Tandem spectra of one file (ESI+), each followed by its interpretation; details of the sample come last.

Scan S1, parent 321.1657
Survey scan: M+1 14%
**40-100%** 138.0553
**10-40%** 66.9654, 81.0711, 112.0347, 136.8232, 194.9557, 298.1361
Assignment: Ion formula C13H25N2O7+; adduct and structure open. A better scan would help confirm this. Some main peaks are unassigned, so the spectrum may be mixed. Retention time: 268 s. Collision energy 35.

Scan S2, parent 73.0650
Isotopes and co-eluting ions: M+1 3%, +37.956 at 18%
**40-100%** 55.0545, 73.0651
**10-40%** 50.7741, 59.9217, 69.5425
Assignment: Ion formula C4H9O+; adduct and structure open. A better scan would help confirm this. Estimated probability 0.97. Retention time: 271 s. Collision energy 35.
Peaks:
  m/z 55.0545 C4H7+ (H2O lost)
  m/z 73.0651 precursor
Structure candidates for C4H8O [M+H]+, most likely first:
  2-methylpropanal, CC(C)C=O 13%
  Butanone, CCC(C)=O 7%
  other 80%

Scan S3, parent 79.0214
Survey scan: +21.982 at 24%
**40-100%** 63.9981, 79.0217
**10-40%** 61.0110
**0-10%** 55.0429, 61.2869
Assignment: Likely Dimethyl sulfoxide, C[S+](C)[O-] or a close isomer (C2H6OS, [M+H]+). Class: Sulfoxides. Estimated probability 0.88. Retention time: 272 s. Collision energy 35.
Peaks:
  m/z 61.0110 C2H5S+ (H2O lost)
  m/z 79.0217 precursor
Structure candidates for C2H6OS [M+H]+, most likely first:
  Dimethyl sulfoxide, C[S+](C)[O-] 44%
  2-Mercaptoethanol, OCCS 4%
  other 52%

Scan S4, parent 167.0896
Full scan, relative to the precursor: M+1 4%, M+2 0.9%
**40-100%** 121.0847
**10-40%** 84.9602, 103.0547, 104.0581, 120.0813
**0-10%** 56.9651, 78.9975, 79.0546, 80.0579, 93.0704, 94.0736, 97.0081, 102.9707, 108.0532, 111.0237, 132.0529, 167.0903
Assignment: Ion formula C9H12NO2+; adduct and structure open. The selected precursor is its M+1 isotope peak. Retention time: 273 s. Collision energy 35.

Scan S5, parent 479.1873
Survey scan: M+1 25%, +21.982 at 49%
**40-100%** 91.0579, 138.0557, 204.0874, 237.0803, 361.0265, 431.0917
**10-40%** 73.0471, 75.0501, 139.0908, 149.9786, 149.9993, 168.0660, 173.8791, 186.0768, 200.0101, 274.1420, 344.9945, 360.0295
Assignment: Ion formula C19H31N2O12+; adduct and structure open. A better scan would help confirm this. Some main peaks are unassigned, so the spectrum may be mixed. Retention time: 275 s. Collision energy 35.

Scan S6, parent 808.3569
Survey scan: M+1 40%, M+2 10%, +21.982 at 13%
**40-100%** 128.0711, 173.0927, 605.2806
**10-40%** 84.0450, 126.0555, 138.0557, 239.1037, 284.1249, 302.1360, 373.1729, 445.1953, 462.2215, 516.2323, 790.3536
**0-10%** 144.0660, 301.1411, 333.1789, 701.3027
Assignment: [M+H]+ of C32H53N7O17; a weak lead is CC(=O)NC1C(O)OC(CO)C(O)C1OC(C)C(=O)NC(C)C(=O)NC(CCC(=O)NC(CCCC(N)C(=O)O)C(=O)NC(C)C(=O)NC(C)C(=O)O)C(=O)O or something close to it. Estimated probability 0.63. Retention time: 276 s. Collision energy 35.
Peaks:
  m/z 84.0450 C4H6NO+
  m/z 126.0555 C6H8NO2+
  m/z 128.0711 C6H10NO2+
  m/z 138.0557 C7H8NO2+
  m/z 144.0660 C6H10NO3+
  m/z 173.0927 C7H13N2O3+
  m/z 239.1037 C11H15N2O4+
  m/z 284.1249 C12H18N3O5+
  m/z 301.1411 C13H21N2O6+
  m/z 302.1360 C12H20N3O6+
  m/z 333.1789 C13H25N4O6+
  m/z 445.1953 C18H29N4O9+
  m/z 605.2806 C24H41N6O12+
  m/z 701.3027 C29H45N6O14+ (C3H9NO3 lost)
Structure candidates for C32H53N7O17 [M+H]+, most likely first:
  CC(=O)NC1C(O)OC(CO)C(O)C1OC(C)C(=O)NC(C)C(=O)NC(CCC(=O)NC(CCCC(N)C(=O)O)C(=O)NC(C)C(=O)NC(C)C(=O)O)C(=O)O 63%
  other 37%

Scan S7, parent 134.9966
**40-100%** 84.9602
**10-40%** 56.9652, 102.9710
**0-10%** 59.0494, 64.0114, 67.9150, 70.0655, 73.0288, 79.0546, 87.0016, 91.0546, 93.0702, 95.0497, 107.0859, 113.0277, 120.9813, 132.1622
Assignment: Likely calcium adduct ion: CaC2H7O4+. Estimated probability 0.78. The spectrum may be mixed. Retention time: 277 s. Collision energy 35.

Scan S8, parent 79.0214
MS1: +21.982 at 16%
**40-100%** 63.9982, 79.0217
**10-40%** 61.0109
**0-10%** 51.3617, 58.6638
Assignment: Dimethyl sulfoxide, C[S+](C)[O-]; C2H6OS, [M+H]+. No standard was run. Estimated probability 0.90. Retention time: 277 s. Collision energy 35.
Peaks:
  m/z 61.0109 C2H5S+ (H2O lost)
  m/z 79.0217 precursor
Structure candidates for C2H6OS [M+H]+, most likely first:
  Dimethyl sulfoxide, C[S+](C)[O-] 90%
  other 10%

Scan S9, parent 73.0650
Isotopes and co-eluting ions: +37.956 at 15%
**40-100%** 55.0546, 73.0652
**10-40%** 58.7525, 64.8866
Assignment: Ion formula C4H9O+; adduct and structure open. Estimated probability 0.99. Retention time: 277 s. Collision energy 35.
Peaks:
  m/z 55.0546 C4H7+ (H2O lost)
  m/z 73.0652 precursor
Structure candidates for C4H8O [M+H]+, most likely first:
  2-methylpropanal, CC(C)C=O 14%
  Butanone, CCC(C)=O 8%
  Butanal, CCCC=O 4%
  other 74%

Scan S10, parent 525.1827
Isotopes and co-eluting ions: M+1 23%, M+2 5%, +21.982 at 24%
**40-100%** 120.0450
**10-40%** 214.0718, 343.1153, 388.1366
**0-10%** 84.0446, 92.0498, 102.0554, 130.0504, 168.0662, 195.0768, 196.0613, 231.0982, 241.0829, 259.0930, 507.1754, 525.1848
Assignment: Tentatively Nc1ccc(C(=O)NC(CCC(=O)NC(CCC(=O)NC(CCC(=O)O)C(=O)O)C(=O)O)C(=O)O)cc1 (C22H28N4O11, [M+H]+). Class: Carboxylic acids and derivatives. Estimated probability 0.70. Retention time: 278 s. Collision energy 35.
Peaks:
  m/z 120.0450 C7H6NO+
  m/z 168.0662 C8H10NO3+
  m/z 214.0718 C9H12NO5+
  m/z 241.0829 C10H13N2O5+
  m/z 259.0930 C10H15N2O6+
  m/z 343.1153 C14H19N2O8+ (C8H10N2O3 lost)
  m/z 388.1366 C15H22N3O9+ (C7H7NO2 lost)
  m/z 525.1848 precursor
Structure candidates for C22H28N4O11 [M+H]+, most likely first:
  Nc1ccc(C(=O)NC(CCC(=O)NC(CCC(=O)NC(CCC(=O)O)C(=O)O)C(=O)O)C(=O)O)cc1 70%
  other 30%

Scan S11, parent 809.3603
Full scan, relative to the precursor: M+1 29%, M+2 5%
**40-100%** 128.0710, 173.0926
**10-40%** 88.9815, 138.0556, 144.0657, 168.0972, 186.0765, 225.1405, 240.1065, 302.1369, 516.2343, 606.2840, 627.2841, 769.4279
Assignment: C32H54N7O17+; most likely C32H53N7O17 as [M+H]+. No structure assigned. The selected precursor is its M+1 isotope peak. Estimated probability 0.72. Retention time: 279 s. Collision energy 35.

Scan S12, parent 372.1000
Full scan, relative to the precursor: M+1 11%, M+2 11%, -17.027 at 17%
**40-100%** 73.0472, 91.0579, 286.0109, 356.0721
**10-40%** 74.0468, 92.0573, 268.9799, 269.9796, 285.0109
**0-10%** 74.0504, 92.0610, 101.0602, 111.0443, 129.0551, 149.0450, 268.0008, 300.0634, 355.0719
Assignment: By mass alone: 129.0551 C6H9O3+, 111.0443 C6H7O2+, 101.0602 C5H9O2+. No confident formula. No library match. Retention time: 280 s. Collision energy 35.

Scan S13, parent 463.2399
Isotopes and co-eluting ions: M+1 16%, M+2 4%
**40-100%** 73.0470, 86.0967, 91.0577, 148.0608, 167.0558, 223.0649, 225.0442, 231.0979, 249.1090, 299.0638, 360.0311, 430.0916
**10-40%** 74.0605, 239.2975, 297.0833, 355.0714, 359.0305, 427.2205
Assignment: C19H35N4O9+; most likely C19H34N4O9 as [M+H]+. No structure assigned. Retention time: 280 s. Collision energy 35.

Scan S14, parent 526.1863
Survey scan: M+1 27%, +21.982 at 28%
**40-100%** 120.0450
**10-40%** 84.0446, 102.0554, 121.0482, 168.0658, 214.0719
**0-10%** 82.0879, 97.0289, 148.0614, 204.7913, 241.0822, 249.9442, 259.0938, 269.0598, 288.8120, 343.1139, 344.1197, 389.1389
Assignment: Tentatively Nc1ccc(C(=O)NC(CCC(=O)NC(CCC(=O)NC(CCC(=O)O)C(=O)O)C(=O)O)C(=O)O)cc1 (C22H28N4O11, [M+H]+). The selected precursor is its M+1 isotope peak. Estimated probability 0.64. Retention time: 280 s. Collision energy 35.

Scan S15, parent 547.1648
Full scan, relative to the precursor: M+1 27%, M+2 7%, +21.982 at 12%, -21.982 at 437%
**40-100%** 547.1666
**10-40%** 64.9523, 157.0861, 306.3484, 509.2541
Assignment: Ion formula C22H28N4NaO11+; adduct and structure open. Another ion of the same compound would help confirm this. Retention time: 281 s. Collision energy 35.

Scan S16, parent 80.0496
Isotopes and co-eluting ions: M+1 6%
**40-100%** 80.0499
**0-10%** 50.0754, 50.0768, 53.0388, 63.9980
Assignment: Ion formula C5H6N+; adduct and structure open. A better scan would help confirm this. Retention time: 282 s. Collision energy 35.

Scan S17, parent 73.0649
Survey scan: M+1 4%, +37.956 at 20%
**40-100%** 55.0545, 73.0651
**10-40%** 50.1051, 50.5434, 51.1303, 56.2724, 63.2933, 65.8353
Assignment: Ion formula C4H9O+; adduct and structure open. A better scan would help confirm this. Retention time: 282 s. Collision energy 35.

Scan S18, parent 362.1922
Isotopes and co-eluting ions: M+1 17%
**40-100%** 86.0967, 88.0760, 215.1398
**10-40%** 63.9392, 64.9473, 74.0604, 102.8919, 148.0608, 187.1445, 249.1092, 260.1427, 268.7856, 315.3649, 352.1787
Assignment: Best ion formula, uncertain: C15H28N3O7+. Estimated probability 0.75. Retention time: 282 s. Collision energy 35.
Peaks:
  m/z 74.0604 C3H8NO+
  m/z 86.0967 C5H12N+
  m/z 88.0760 C4H10NO+
  m/z 148.0608 C5H10NO4+
  m/z 187.1445 C9H19N2O2+ (C6H9NO5 lost)
  m/z 215.1398 C10H19N2O3+ (C5H9NO4 lost)
  m/z 249.1092 C9H17N2O6+ (C6H11NO lost)
Structure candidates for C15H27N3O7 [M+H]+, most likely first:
  Leu-Thr-Glu, CC(C)CC(N)C(=O)NC(C(=O)NC(CCC(=O)O)C(=O)O)C(C)O 10%
  Thr-Ile-Glu, CCC(C)C(NC(=O)C(N)C(C)O)C(=O)NC(CCC(=O)O)C(=O)O 6%
  Leu-Glu-Thr, CC(C)CC(N)C(=O)NC(CCC(=O)O)C(=O)NC(C(=O)O)C(C)O 5%
  Thr-Leu-Glu, CC(C)CC(NC(=O)C(N)C(C)O)C(=O)NC(CCC(=O)O)C(=O)O 5%
  other 74%

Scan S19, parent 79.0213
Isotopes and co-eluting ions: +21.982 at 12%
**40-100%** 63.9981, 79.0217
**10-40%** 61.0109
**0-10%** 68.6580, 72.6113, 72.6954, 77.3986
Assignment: Dimethyl sulfoxide, C[S+](C)[O-]; C2H6OS, [M+H]+. No standard was run. Estimated probability 0.90. Retention time: 282 s. Collision energy 35.
Peaks:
  m/z 61.0109 C2H5S+ (H2O lost)
  m/z 79.0217 precursor
Structure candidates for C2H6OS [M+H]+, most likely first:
  Dimethyl sulfoxide, C[S+](C)[O-] 90%
  other 10%

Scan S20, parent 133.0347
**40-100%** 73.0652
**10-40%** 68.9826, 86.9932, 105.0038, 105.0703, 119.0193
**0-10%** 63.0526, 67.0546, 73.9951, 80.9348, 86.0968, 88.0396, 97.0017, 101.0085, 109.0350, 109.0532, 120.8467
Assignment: Likely magnesium adduct ion: MgC3H9O4+. Estimated probability 0.97. The spectrum may be mixed. Retention time: 284 s. Collision energy 35.

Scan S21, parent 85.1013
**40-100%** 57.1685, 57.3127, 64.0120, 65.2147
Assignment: Ion formula C6H13+; adduct and structure open. A better scan would help confirm this. Some main peaks are unassigned, so the spectrum may be mixed. The spectrum may be mixed. Retention time: 284 s. Collision energy 35.

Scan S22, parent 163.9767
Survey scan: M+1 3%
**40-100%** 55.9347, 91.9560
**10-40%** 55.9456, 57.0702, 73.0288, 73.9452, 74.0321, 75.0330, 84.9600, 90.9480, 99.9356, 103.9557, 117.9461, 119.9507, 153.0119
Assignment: Likely iron adduct ion: FeC3H8O4+. Estimated probability 0.85. Retention time: 285 s. Collision energy 35.

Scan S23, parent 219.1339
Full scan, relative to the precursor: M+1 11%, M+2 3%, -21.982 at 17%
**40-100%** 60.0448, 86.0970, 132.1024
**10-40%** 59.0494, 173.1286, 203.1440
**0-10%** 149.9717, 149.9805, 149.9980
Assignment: [M+H]+ of C9H18N2O4; a weak lead is Serylleucine, CC(C)CC(NC(=O)C(N)CO)C(=O)O or something close to it. Estimated probability 0.64. Retention time: 286 s. Collision energy 35.
Peaks:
  m/z 59.0494 C3H7O+ (C6H12N2O3 lost)
  m/z 60.0448 C2H6NO+ (C7H13NO3 lost)
  m/z 86.0970 C5H12N+ (C4H7NO4 lost)
  m/z 132.1024 C6H14NO2+ (C3H5NO2 lost)
  m/z 173.1286 C8H17N2O2+ (CH2O2 lost)
Structure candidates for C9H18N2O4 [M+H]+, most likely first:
  Serylleucine, CC(C)CC(NC(=O)C(N)CO)C(=O)O 64%
  Ser-Ile, CCC(C)C(NC(=O)C(N)CO)C(=O)O 5%
  other 31%

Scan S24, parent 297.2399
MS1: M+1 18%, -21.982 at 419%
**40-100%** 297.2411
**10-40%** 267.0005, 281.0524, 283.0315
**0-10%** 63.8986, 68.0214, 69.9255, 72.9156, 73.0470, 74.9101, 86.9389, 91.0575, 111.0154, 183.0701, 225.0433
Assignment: Ion formula C16H34NaO3+; adduct and structure open. Another ion of the same compound would help confirm this. Retention time: 287 s. Collision energy 35.

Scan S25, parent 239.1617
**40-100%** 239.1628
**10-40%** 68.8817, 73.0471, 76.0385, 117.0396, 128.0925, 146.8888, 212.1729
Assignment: Reads as siloxane background ion. A better scan would help confirm this. Estimated probability 0.93. The spectrum may be mixed. Retention time: 287 s. Collision energy 35.

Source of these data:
Sample origin: Vibrio cholerae
MS platform: Thermo Fusion Orbitrap
Run details: strain: N16961 background; material: bacterial cells; method: rp pos
Data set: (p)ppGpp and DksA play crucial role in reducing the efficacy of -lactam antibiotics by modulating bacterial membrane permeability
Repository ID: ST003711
